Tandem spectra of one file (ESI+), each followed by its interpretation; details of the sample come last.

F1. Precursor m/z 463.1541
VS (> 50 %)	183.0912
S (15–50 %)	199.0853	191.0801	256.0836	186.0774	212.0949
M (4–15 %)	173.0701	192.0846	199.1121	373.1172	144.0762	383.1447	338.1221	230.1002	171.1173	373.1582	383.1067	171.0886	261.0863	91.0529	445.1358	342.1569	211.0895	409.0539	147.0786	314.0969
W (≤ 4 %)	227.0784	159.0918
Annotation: Low-mass fragments fit 171.1173 C13H15+, 144.0762 C5H10N3O2+. It comes off at 344 s.

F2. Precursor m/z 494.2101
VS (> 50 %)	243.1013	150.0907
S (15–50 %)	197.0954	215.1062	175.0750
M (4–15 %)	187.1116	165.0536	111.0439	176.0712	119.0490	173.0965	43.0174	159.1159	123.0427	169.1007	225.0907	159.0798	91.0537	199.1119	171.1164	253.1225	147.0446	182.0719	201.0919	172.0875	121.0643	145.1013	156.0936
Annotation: Low-mass fragments fit 171.1164 C13H15+, 169.1007 C13H13+, 159.1159 C12H15+, 145.1013 C11H13+, 91.0537 C7H7+, 43.0174 C2H3O+. It comes off at 345 s.

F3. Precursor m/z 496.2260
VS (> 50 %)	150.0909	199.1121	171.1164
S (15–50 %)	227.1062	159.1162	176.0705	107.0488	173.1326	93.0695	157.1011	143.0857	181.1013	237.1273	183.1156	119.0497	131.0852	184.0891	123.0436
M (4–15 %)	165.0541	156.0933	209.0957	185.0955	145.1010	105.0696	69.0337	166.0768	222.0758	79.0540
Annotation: Low-mass fragments fit 173.1326 C13H17+, 171.1164 C13H15+, 159.1162 C12H15+, 157.1011 C12H13+, 145.1010 C11H13+, 143.0857 C11H11+, 131.0852 C10H11+, 105.0696 C8H9+, 93.0695 C7H9+, 79.0540 C6H7+. It comes off at 343 s.

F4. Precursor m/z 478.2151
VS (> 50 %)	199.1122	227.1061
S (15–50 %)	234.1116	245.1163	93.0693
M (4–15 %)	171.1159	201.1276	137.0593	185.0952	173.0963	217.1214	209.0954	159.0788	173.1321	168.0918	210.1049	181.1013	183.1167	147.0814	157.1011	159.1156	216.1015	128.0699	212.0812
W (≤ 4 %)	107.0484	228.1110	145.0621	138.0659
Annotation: Tentative formulas, best first: C27H32N3O3S+ (score 0.09, explains 97%). Low-mass fragments fit 173.1321 C13H17+, 93.0693 C7H9+. It comes off at 345 s.

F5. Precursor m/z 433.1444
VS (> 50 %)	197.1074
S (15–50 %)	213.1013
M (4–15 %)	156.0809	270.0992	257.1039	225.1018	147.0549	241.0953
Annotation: Tentative formulas, best first: C17H25N2O11+ (score 0.40, explains 91%). Low-mass fragments fit 156.0809 C11H10N+. It comes off at 348 s.

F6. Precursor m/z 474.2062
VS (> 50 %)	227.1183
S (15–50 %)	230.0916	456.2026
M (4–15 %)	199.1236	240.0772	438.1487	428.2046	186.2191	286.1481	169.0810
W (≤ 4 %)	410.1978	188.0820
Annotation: Tentative formulas, best first: C24H32N3O5S+ (score 0.09, explains 70%). It comes off at 344 s.

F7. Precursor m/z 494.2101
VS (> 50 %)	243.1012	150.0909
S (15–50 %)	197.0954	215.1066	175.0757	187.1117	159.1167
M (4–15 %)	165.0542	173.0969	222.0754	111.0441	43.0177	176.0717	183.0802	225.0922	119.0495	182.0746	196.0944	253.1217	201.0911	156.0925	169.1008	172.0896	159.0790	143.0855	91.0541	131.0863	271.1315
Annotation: Low-mass fragments fit 169.1008 C13H13+, 159.1167 C12H15+, 143.0855 C11H11+, 43.0177 C2H3O+. It comes off at 343 s.

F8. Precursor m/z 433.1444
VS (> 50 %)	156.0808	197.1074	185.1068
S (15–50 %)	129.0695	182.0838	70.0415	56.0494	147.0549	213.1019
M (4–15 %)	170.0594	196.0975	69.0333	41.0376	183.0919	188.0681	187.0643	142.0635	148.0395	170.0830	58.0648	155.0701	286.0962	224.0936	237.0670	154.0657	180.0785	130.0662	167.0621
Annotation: Tentative formulas, best first: C17H25N2O11+ (score 0.26, explains 94%). Low-mass fragments fit 156.0808 C11H10N+, 129.0695 C10H9+, 58.0648 C3H8N+, 56.0494 C3H6N+, 41.0376 C3H5+. It comes off at 348 s.

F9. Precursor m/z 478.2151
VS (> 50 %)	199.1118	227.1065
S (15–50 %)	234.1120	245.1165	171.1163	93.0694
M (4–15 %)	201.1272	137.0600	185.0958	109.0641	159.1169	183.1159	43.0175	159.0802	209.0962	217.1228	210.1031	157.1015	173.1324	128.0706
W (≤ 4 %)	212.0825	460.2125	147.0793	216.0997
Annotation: Low-mass fragments fit 171.1163 C13H15+, 159.1169 C12H15+, 93.0694 C7H9+, 43.0175 C2H3O+. It comes off at 346 s.

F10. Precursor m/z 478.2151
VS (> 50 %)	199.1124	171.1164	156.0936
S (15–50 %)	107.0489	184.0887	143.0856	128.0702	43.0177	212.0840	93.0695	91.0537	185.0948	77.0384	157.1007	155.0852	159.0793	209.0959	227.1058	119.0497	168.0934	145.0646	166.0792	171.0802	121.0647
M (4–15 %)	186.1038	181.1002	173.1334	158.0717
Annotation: Low-mass fragments fit 173.1334 C13H17+, 171.1164 C13H15+, 157.1007 C12H13+, 155.0852 C12H11+, 143.0856 C11H11+, 93.0695 C7H9+, 91.0537 C7H7+, 77.0384 C6H5+, 43.0177 C2H3O+. It comes off at 347 s.

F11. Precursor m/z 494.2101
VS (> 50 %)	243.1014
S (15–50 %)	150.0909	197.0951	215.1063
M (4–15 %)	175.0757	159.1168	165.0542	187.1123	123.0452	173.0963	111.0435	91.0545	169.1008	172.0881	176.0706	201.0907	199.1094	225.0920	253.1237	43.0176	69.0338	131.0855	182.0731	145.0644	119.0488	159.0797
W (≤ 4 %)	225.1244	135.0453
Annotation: Low-mass fragments fit 169.1008 C13H13+, 159.1168 C12H15+, 91.0545 C7H7+, 43.0176 C2H3O+. It comes off at 346 s.

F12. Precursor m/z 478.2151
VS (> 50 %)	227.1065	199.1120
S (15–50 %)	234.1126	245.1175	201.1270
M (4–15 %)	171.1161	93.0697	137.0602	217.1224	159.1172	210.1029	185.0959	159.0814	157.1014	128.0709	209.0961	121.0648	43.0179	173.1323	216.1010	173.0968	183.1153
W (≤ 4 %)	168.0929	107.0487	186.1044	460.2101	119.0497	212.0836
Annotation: Low-mass fragments fit 171.1161 C13H15+, 159.1172 C12H15+, 157.1014 C12H13+, 128.0709 C6H10NO2+, 93.0697 C7H9+. It comes off at 347 s.

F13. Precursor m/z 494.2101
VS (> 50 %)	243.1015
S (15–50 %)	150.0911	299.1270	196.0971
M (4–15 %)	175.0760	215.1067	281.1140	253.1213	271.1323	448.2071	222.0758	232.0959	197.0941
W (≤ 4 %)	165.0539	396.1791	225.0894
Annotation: Tentative formulas, best first: C27H32N3O4S+ (score 0.25, explains 97%); C23H32N3O9+ (score 0.10, explains 98%). It comes off at 346 s.

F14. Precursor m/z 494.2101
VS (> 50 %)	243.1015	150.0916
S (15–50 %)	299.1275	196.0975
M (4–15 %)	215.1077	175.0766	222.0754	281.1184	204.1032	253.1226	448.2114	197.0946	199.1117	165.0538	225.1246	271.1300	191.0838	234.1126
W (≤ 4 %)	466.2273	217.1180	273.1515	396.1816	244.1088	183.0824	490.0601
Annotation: Tentative formulas, best first: C27H32N3O4S+ (score 0.15, explains 90%). Low-mass fragments fit 150.0916 C9H12NO+. It comes off at 349 s.

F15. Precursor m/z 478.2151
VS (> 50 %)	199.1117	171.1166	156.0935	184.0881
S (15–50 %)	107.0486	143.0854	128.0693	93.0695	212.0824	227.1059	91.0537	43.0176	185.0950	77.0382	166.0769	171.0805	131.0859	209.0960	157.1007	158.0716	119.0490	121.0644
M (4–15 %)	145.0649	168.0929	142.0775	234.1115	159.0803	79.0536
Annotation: Low-mass fragments fit 171.1166 C13H15+, 157.1007 C12H13+, 143.0854 C11H11+, 131.0859 C10H11+, 93.0695 C7H9+, 91.0537 C7H7+, 79.0536 C6H7+, 77.0382 C6H5+, 43.0176 C2H3O+. It comes off at 346 s.

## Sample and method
Source: Penicillium atrosanguineum
Instrument: 6545 Q-TOF LC/MS
Preparation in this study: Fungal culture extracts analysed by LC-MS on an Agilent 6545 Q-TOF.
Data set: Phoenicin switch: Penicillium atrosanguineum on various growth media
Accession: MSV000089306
